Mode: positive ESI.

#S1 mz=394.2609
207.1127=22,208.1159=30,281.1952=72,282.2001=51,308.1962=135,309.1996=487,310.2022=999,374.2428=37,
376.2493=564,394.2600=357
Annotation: Neutral losses: H2O to 376.2493. Candidate ion formulas, none certain: C21H37N3O2P+, score 0.10. Observed at 10.8 min.

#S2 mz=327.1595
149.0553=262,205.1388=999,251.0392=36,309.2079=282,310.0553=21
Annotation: The ion is C20H23O4+. This scan alone may not settle the call. Much of the strong signal is not assigned to this ion. Observed at 10.0 min.

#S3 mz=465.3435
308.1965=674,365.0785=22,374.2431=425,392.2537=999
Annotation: Candidate ion formulas, none certain: C25H45N4O4+, score 0.16. Observed at 10.5 min.

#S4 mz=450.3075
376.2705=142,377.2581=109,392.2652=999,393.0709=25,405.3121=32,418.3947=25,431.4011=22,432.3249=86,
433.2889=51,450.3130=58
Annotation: Candidate ion formulas, none certain: C22H44NO8+, score 0.12. Observed at 10.2 min.

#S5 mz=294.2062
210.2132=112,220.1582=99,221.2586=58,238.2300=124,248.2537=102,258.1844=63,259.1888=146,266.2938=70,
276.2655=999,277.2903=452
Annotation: Best ion formula, uncertain: C17H28NO3+. Much of the strong signal is not assigned to this ion. Observed at 10.8 min.

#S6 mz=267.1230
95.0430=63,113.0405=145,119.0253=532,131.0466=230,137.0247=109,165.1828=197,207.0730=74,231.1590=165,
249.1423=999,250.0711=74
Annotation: Best ion formula, uncertain: C14H19O5+. The call may need more than this one scan. Much of the strong signal is not assigned to this ion. Observed at 10.0 min.

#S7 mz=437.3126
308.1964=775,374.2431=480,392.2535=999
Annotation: Neutral losses: C2H7N to 392.2535. Fragments: 392.2535 C21H34N3O4+, 308.1964 C16H26N3O3+. Best ion formula, uncertain: C23H41N4O4+. Confidence 0.54. Observed at 10.4 min.

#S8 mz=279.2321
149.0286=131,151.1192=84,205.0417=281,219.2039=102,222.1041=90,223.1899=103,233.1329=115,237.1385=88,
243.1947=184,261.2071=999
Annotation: The ion is C18H31O2+. This scan alone may not settle the call. Much of the strong signal is not assigned to this ion. Observed at 10.9 min.

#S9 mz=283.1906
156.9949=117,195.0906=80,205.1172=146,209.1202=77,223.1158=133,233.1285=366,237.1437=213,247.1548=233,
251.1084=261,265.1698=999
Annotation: Best ion formula, uncertain: C16H27O4+. This scan alone may not settle the call. Much of the strong signal is not assigned to this ion. Observed at 10.8 min.

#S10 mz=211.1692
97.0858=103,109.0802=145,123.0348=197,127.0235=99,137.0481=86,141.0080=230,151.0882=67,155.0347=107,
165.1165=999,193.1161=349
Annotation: The ion is C13H23O2+. This scan alone may not settle the call. Much of the strong signal is not assigned to this ion. Observed at 11.1 min.

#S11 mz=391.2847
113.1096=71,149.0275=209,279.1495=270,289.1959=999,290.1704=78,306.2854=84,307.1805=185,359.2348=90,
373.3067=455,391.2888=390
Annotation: Best ion formula, uncertain: C24H39O4+. Observed at 10.2 min.

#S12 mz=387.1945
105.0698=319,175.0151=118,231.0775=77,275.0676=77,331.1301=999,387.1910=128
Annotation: Neutral losses: C4H8 to 331.1301. Fragments with one fitting formula: 105.0698 C8H9+. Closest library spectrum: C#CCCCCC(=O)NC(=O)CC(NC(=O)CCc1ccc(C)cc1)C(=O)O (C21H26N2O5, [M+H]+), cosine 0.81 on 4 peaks; too weak to name it. Observed at 10.9 min.

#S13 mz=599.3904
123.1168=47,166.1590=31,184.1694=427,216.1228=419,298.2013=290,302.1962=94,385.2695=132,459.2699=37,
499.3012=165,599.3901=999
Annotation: Fragments with one fitting formula: 166.1590 C11H20N+, 123.1168 C9H15+. Candidate ion formulas, none certain: C31H55N2O9+, score 0.08. Observed at 10.1 min.

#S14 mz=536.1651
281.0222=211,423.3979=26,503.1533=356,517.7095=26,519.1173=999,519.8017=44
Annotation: Likely siloxane background ion. This scan alone may not settle the call. Confidence 0.93. Observed at 10.3 min.

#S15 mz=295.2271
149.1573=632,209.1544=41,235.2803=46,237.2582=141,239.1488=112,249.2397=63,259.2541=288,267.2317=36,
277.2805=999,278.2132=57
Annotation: The ion is C18H31O3+. This scan alone may not settle the call. Much of the strong signal is not assigned to this ion. Observed at 10.0 min.

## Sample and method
Sample origin: Homo sapiens
Instrument: LTQ Orbitrap Velos
Preparation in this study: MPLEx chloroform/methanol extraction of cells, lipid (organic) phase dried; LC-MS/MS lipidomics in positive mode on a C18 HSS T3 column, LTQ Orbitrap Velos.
Treatment: mock infection (control)
Time: 36 h
Material: primary lung fibroblasts
Method: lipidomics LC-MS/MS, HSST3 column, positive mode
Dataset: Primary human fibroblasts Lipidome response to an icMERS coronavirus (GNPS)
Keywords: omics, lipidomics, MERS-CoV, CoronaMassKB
